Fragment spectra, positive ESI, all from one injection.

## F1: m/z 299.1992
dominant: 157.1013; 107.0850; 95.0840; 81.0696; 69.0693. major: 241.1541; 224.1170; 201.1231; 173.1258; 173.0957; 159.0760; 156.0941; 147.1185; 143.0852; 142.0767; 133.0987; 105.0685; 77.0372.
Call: Composition C20H27O2+; not identified further. Observed at 13.7 min.

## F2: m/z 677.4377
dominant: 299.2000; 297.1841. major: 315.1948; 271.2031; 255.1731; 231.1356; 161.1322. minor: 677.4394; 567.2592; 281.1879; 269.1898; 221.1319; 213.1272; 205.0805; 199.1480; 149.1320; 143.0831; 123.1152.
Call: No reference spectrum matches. Tentative formulas, best first: C40H62NaO7+ (score 0.12, explains 92%); C37H66NaO7S+ (score 0.10, explains 92%). Small ions: 161.1322 C12H17+, 149.1320 C11H17+. Observed at 13.7 min.

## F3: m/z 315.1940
dominant: 121.1007; 81.0706 [C6H9+]; 69.0700 [C5H9+]. major: 191.1060 [C12H15O2+]; 169.1032; 145.1021 [C11H13+]; 135.0810 [C9H11O+]; 109.1007 [C8H13+]; 105.0702 [C8H9+]; 97.1006 [C7H13+]; 95.0858 [C7H11+]; 93.0687; 91.0564; 77.0381 [C6H5+]; 55.0553; 45.0329 [C2H5O+]. minor: 211.1453; 205.0854 [C12H13O3+].
Call: Likely formula C20H26O3 ([M+H]+, ion C20H27O3+). Observed at 13.7 min.

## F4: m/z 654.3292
dominant: 581.2433 [C29H43O8P2+ (C4H11N lost)]. major: 637.3050 [C33H51O8P2+ (NH3 lost)]; 525.1808 [C25H35O8P2+]. minor: 582.2441; 393.0858 [C15H23O8P2+]; 337.0237 [C11H15O8P2+]; 57.0698 [C4H9+]. trace: 638.3080; 526.1845; 469.1146; 147.1166.
Call: Tentatively CC(C)(C)c1ccc(OP2(=O)OCC3(CO2)COP(=O)(Oc2ccc(C(C)(C)C)cc2C(C)(C)C)OC3)c(C(C)(C)C)c1 (C33H50O8P2, [M+NH4]+). A better scan would help confirm this. Observed at 13.6 min.
Ranked candidates for C33H50O8P2 [M+NH4]+: CC(C)(C)c1ccc(OP2(=O)OCC3(CO2)COP(=O)(Oc2ccc(C(C)(C)C)cc2C(C)(C)C)OC3)c(C(C)(C)C)c1 0.60; something else 0.40

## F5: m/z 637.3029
dominant: 581.2434 [C29H43O8P2+ (C4H8 lost)]. major: 525.1819 [C25H35O8P2+]; 57.0701 [C4H9+]. minor: 637.3054 [precursor]; 582.2479; 393.0867 [C15H23O8P2+]; 337.0283; 320.1760; 296.1764; 245.1132; 119.0838. trace: 583.3793; 582.2705; 469.1129; 402.1900; 295.1109; 107.0850; 83.0472.
Call: Tentatively CC(C)(C)c1ccc(OP2(=O)OCC3(CO2)COP(=O)(Oc2ccc(C(C)(C)C)cc2C(C)(C)C)OC3)c(C(C)(C)C)c1 (C33H50O8P2, [M+H]+). Observed at 13.7 min.
Ranked candidates for C33H50O8P2 [M+H]+: CC(C)(C)c1ccc(OP2(=O)OCC3(CO2)COP(=O)(Oc2ccc(C(C)(C)C)cc2C(C)(C)C)OC3)c(C(C)(C)C)c1 0.61; something else 0.39

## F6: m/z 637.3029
dominant: 581.2418 [C29H43O8P2+ (C4H8 lost)]. major: 525.1786 [C25H35O8P2+]. minor: 637.3036 [precursor]; 582.2450; 469.1161 [C21H27O8P2+]; 393.0844; 337.0223 [C11H15O8P2+]; 147.1149; 57.0693 [C4H9+]. trace: 526.1778; 239.0448; 83.0487.
Call: Tentatively CC(C)(C)c1ccc(OP2(=O)OCC3(CO2)COP(=O)(Oc2ccc(C(C)(C)C)cc2C(C)(C)C)OC3)c(C(C)(C)C)c1 (C33H50O8P2, [M+H]+). Likely class: Organic phosphoric acids and derivatives. Observed at 13.6 min.
Ranked candidates for C33H50O8P2 [M+H]+: CC(C)(C)c1ccc(OP2(=O)OCC3(CO2)COP(=O)(Oc2ccc(C(C)(C)C)cc2C(C)(C)C)OC3)c(C(C)(C)C)c1 0.65; something else 0.35

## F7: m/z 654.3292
dominant: 581.2444 [C29H43O8P2+ (C4H11N lost)]. major: 637.3069 [C33H51O8P2+ (NH3 lost)]. minor: 582.2496; 525.1797 [C25H35O8P2+]; 393.0865 [C15H23O8P2+]; 337.0252. trace: 638.3089; 355.1869; 217.1611; 57.0701.
Call: Tentatively CC(C)(C)c1ccc(OP2(=O)OCC3(CO2)COP(=O)(Oc2ccc(C(C)(C)C)cc2C(C)(C)C)OC3)c(C(C)(C)C)c1 (C33H50O8P2, [M+NH4]+). A better scan would help confirm this. Observed at 13.6 min.
Ranked candidates for C33H50O8P2 [M+NH4]+: CC(C)(C)c1ccc(OP2(=O)OCC3(CO2)COP(=O)(Oc2ccc(C(C)(C)C)cc2C(C)(C)C)OC3)c(C(C)(C)C)c1 0.60; something else 0.40

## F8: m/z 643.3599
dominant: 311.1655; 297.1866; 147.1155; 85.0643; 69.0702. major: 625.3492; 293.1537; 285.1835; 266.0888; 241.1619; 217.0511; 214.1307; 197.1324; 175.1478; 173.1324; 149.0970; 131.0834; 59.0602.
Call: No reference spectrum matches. No formula scored well. Small ions: 173.1324 C13H17+, 69.0702 C5H9+, 59.0602 C2H7N2+. Observed at 13.8 min.

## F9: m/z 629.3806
dominant: 297.1873; 269.1886; 255.1745 [C18H23O+]; 213.1279 [C15H17O+]; 197.1318 [C15H17+]; 185.1328 [C14H17+]. major: 280.1743; 279.1790; 249.1677; 241.1235 [C16H17O2+]; 217.1595 [C15H21O+]; 201.1243; 199.1115 [C14H15O+]; 190.0958; 149.1329 [C11H17+]; 135.0813 [C9H11O+]; 83.0860 [C6H11+]; 83.0498 [C5H7O+].
Call: Ion formula probably C40H53O6+. Observed at 13.7 min.

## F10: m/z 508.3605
dominant: 163.1110 [C11H15O+]; 113.0964 [C7H13O+]; 95.0856 [C7H11+]. major: 315.1947; 297.1822; 111.0793. minor: 304.2031 [C19H28O3+•]; 243.1704; 227.1618; 225.1623; 220.1438; 211.1097; 201.1584; 189.1616; 152.0833 [C9H12O2+•]; 146.1038; 145.1014 [C11H13+]; 109.0643 [C7H9O+].
Call: Ion formula probably C29H50NO6+. A better scan would help confirm this. Observed at 13.8 min.

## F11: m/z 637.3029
dominant: 581.2419 [C29H43O8P2+ (C4H8 lost)]. major: 525.1788 [C25H35O8P2+]. minor: 637.3068 [precursor]; 469.1157 [C21H27O8P2+]; 393.0845; 337.0222 [C11H15O8P2+]. trace: 394.0926; 309.1475; 299.1230; 239.0456; 147.1152; 65.0374; 57.0696 [C4H9+].
Call: Tentatively CC(C)(C)c1ccc(OP2(=O)OCC3(CO2)COP(=O)(Oc2ccc(C(C)(C)C)cc2C(C)(C)C)OC3)c(C(C)(C)C)c1 (C33H50O8P2, [M+H]+). A better scan would help confirm this. Observed at 13.7 min.
Ranked candidates for C33H50O8P2 [M+H]+: CC(C)(C)c1ccc(OP2(=O)OCC3(CO2)COP(=O)(Oc2ccc(C(C)(C)C)cc2C(C)(C)C)OC3)c(C(C)(C)C)c1 0.60; something else 0.40

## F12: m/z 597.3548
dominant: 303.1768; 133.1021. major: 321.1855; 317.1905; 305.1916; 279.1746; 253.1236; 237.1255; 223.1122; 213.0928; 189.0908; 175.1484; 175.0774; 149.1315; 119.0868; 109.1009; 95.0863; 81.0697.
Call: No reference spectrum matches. No formula scored well. Small ions: 109.1009 C8H13+, 81.0697 C6H9+. Observed at 13.6 min.

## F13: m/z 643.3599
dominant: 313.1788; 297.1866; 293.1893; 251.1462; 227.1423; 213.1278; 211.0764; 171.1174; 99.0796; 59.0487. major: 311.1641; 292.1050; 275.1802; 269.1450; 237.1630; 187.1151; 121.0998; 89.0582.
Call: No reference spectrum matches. No formula scored well. Small ions: 171.1174 C13H15+, 59.0487 C3H7O+. Observed at 13.7 min.

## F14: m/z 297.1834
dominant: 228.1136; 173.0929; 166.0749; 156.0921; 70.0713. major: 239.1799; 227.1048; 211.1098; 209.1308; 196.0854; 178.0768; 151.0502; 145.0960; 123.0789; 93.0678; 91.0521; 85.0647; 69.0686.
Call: Ion formula probably C20H25O2+. Some main peaks are unassigned, so the spectrum may be mixed. Observed at 13.7 min.

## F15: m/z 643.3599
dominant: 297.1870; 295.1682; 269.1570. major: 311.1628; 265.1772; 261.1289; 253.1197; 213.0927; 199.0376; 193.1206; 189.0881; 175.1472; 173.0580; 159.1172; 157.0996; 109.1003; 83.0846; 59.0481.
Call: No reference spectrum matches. No formula scored well. Small ions: 159.1172 C12H15+. Observed at 13.7 min.

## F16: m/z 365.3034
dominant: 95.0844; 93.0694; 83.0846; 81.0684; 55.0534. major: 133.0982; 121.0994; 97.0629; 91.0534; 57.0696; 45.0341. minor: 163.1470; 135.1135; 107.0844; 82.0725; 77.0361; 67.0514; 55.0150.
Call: Likely formula C23H40O3 ([M+H]+, ion C23H41O3+). Observed at 13.7 min.

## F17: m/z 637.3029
dominant: 581.2452 [C29H43O8P2+ (C4H8 lost)]. major: 525.1823 [C25H35O8P2+]. minor: 637.3057 [precursor]; 582.2495; 469.1187 [C21H27O8P2+]; 393.0875 [C15H23O8P2+]; 337.0253; 147.1173 [C11H15+]; 83.0495 [C5H7O+]; 57.0699 [C4H9+]. trace: 526.1858; 295.1101; 239.0485.
Call: Ion formula probably C33H51O8P2+. Observed at 13.6 min.
Ranked candidates for C33H50O8P2 [M+H]+: CC(C)(C)c1ccc(OP2(=O)OCC3(CO2)COP(=O)(Oc2ccc(C(C)(C)C)cc2C(C)(C)C)OC3)c(C(C)(C)C)c1 0.47; something else 0.53

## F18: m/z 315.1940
dominant: 227.1798 [C17H23+ (C3H4O3 lost)]; 179.1051; 172.0867; 169.1017 [C13H13+]; 147.0804 [C10H11O+]; 145.0628; 99.0438 [C5H7O2+]; 97.1013 [C7H13+]; 93.0703 [C7H9+]; 81.0694 [C6H9+]; 69.0693 [C5H9+]; 55.0531. major: 194.1125; 170.1082 [C13H14+•]; 165.0893; 147.0458; 142.0760; 79.0535 [C6H7+].
Call: Composition C20H27O3+; not identified further. Observed at 13.8 min.

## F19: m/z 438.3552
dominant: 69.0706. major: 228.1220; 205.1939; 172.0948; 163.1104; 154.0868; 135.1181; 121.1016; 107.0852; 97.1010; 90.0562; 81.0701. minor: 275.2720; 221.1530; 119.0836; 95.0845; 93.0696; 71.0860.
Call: Ion formula probably C26H48NO4+. Observed at 13.8 min.

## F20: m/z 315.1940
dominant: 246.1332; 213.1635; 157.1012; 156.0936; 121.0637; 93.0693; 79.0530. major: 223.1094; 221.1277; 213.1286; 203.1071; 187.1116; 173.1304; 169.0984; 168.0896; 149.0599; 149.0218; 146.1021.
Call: Ion formula probably C20H27O3+. Observed at 13.8 min.

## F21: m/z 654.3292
dominant: 581.2436 [C29H43O8P2+ (C4H11N lost)]. major: 637.3055 [C33H51O8P2+ (NH3 lost)]. minor: 582.2455; 525.1813 [C25H35O8P2+]; 393.0863 [C15H23O8P2+]; 57.0709 [C4H9+]. trace: 638.3092; 469.1184 [C21H27O8P2+]; 337.0242 [C11H15O8P2+].
Call: Ion formula probably C33H54NO8P2+. Observed at 13.6 min.
Ranked candidates for C33H50O8P2 [M+NH4]+: CC(C)(C)c1ccc(OP2(=O)OCC3(CO2)COP(=O)(Oc2ccc(C(C)(C)C)cc2C(C)(C)C)OC3)c(C(C)(C)C)c1 0.33; something else 0.67

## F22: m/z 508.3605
dominant: 113.0959 [C7H13O+]. major: 297.1864; 163.1111 [C11H15O+]; 95.0861 [C7H11+]. minor: 286.1933; 269.1903 [C19H25O+]; 197.1329 [C15H17+]; 153.1291; 143.0848 [C11H11+]; 141.0911 [C8H13O2+]; 123.0808 [C8H11O+]; 121.1001; 107.0489 [C7H7O+]; 97.0642 [C6H9O+]; 93.0695 [C7H9+]; 81.0698 [C6H9+]; 69.0696 [C5H9+]; 67.0538 [C5H7+].
Call: Ion formula probably C29H50NO6+. Observed at 13.8 min.

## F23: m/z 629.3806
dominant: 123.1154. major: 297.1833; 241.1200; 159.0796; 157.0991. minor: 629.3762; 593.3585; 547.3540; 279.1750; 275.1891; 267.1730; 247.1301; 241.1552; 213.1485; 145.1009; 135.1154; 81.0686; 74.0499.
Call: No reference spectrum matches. No formula scored well. Small ions: 145.1009 C11H13+. Observed at 13.6 min.

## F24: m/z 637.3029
dominant: 581.2426 [C29H43O8P2+ (C4H8 lost)]. major: 525.1801 [C25H35O8P2+]. minor: 637.3039 [precursor]; 582.2460; 469.1162 [C21H27O8P2+]; 393.0867 [C15H23O8P2+]; 337.0244 [C11H15O8P2+]; 295.1094 [C15H20O4P+]; 83.0495 [C5H7O+]; 57.0705 [C4H9+]. trace: 526.1831; 239.0454 [C4H17O7P2+]; 147.1177.
Call: Tentatively CC(C)(C)c1ccc(OP2(=O)OCC3(CO2)COP(=O)(Oc2ccc(C(C)(C)C)cc2C(C)(C)C)OC3)c(C(C)(C)C)c1 (C33H50O8P2, [M+H]+). Likely class: Organic phosphoric acids and derivatives. Observed at 13.6 min.
Ranked candidates for C33H50O8P2 [M+H]+: CC(C)(C)c1ccc(OP2(=O)OCC3(CO2)COP(=O)(Oc2ccc(C(C)(C)C)cc2C(C)(C)C)OC3)c(C(C)(C)C)c1 0.65; something else 0.35

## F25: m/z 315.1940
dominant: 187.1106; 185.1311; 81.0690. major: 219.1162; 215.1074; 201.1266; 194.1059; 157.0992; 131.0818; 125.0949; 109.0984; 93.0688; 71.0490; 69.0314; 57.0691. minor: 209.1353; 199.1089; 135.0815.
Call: Composition C20H27O3+; not identified further. Some main peaks are unassigned, so the spectrum may be mixed. Observed at 13.6 min.

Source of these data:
Source: Sandwithia guyanensis
Acquired on: 6520 Quadrupole Time-of-Flight LC/MS
Preparation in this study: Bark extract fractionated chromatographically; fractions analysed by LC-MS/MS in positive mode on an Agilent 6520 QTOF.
This injection: fraction: F5; material: bark
Project: Sandwithia guyanensis extract and fractions
Accession: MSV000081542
